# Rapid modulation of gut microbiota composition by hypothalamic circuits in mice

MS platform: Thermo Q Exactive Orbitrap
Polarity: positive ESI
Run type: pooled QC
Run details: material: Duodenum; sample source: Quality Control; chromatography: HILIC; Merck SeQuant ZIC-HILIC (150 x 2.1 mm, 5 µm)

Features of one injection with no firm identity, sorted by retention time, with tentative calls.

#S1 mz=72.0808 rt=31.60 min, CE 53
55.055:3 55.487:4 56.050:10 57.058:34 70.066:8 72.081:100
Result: Ion formula C4H10N+; adduct and structure open.
Annotated peaks: m/z 72.081 precursor | m/z 56.050 C3H6N+ (loss of CH4) | m/z 55.055 C4H7+ (loss of NH3)

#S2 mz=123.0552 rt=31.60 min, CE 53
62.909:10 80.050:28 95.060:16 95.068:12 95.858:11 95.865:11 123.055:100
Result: Likely formula C6H6N2O ([M+H]+, ion C6H7N2O+).
Possible structures for C6H6N2O [M+H]+ (probability): 47% Isonicotinamide, NC(=O)c1ccncc1 | 4% Nicotinamide, NC(=O)c1cccnc1 | 49% not listed
Annotated peaks: m/z 123.055 precursor | m/z 95.060 C5H7N2+ (loss of CO) | m/z 80.050 C5H6N+ (loss of HNCO)

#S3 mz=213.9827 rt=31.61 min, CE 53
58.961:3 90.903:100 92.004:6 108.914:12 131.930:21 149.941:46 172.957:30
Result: Reads as inorganic or metal-containing ion.

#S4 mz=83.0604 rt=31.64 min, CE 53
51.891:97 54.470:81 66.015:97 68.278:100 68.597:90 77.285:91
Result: Ion formula C4H7N2+; adduct and structure open. This scan alone may not settle the call. Some main peaks are unassigned, so the spectrum may be mixed.

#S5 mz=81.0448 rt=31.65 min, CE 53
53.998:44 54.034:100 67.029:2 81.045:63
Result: Likely formula C4H4N2 ([M+H]+, ion C4H5N2+).
Possible structures for C4H4N2 [M+H]+ (probability): 29% Pyrimidine, c1cncnc1 | 7% Pyridazine, c1ccnnc1 | 7% Pyrazine, c1cnccn1 | 57% not listed
Annotated peaks: m/z 81.045 precursor | m/z 54.034 C3H4N+ (loss of HCN)

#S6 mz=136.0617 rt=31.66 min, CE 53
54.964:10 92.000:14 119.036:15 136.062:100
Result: Ion formula C5H6N5+; adduct and structure open.

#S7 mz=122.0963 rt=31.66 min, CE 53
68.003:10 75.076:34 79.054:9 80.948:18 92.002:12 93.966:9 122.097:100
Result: Best ion formula, uncertain: C8H12N+. The spectrum may be mixed.

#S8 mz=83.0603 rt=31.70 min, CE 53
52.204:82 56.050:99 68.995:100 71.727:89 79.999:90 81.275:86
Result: Best ion formula, uncertain: C4H7N2+. Some main peaks are unassigned, so the spectrum may be mixed.

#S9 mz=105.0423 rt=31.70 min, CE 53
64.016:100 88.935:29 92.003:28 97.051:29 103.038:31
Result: Best ion formula, uncertain: C4H6N2Na+. Some main peaks are unassigned, so the spectrum may be mixed.

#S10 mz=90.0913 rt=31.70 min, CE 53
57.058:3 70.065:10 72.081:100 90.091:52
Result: [M+H]+ of C4H11NO, probably Dimethylethanolamine, CN(C)CCO. Class: Organonitrogen compounds. The spectrum may be mixed.
Possible structures for C4H11NO [M+H]+ (probability): 77% Dimethylethanolamine, CN(C)CCO | 23% not listed
Annotated peaks: m/z 90.091 precursor | m/z 72.081 C4H10N+ (loss of H2O)

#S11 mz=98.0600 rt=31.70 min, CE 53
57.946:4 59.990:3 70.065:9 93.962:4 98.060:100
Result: Ion formula C5H8NO+; adduct and structure open.

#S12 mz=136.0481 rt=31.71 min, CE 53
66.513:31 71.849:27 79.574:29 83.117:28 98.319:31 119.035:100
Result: Ion formula C4H7N3NaO+; adduct and structure open. This ion alone may not settle the call. The spectrum may be mixed.

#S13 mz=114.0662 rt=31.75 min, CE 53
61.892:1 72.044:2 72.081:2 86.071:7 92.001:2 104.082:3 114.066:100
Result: [M+H]+ of C4H7N3O; best candidate, uncertain: Creatinine, CN1CC(=O)NC1=N. This scan alone may not settle the call.
Possible structures (probability): 61% Creatinine, CN1CC(=O)NC1=N as [M+H]+ | 6% Creatine, CN(CC(=O)O)C(=N)N as [M+H-H2O]+ | 33% not listed
Annotated peaks: m/z 114.066 precursor | m/z 86.071 C3H8N3+ (loss of CO) | m/z 72.044 C3H6NO+ (loss of CH2N2)

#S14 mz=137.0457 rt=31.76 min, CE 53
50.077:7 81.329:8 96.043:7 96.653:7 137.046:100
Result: Ion formula C5H5N4O+; adduct and structure open. This scan alone may not settle the call.

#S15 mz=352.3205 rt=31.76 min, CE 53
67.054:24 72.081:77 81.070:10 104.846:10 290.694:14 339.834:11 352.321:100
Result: Best ion formula, uncertain: C22H42NO2+.
Possible structures for C22H41NO2 [M+H]+ (probability): 7% 2-(dimethylamino)ethyl (9Z,12Z)-octadeca-9,12-dienoate, CCCCCC=CCC=CCCCCCCCC(=O)OCCN(C)C | 93% not listed
Annotated peaks: m/z 352.321 precursor | m/z 81.070 C6H9+ | m/z 72.081 C4H10N+ | m/z 67.054 C5H7+

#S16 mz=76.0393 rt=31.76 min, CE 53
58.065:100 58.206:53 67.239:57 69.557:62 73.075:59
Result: Best ion formula, uncertain: C2H6NO2+. This scan alone may not settle the call. Some main peaks are unassigned, so the spectrum may be mixed.
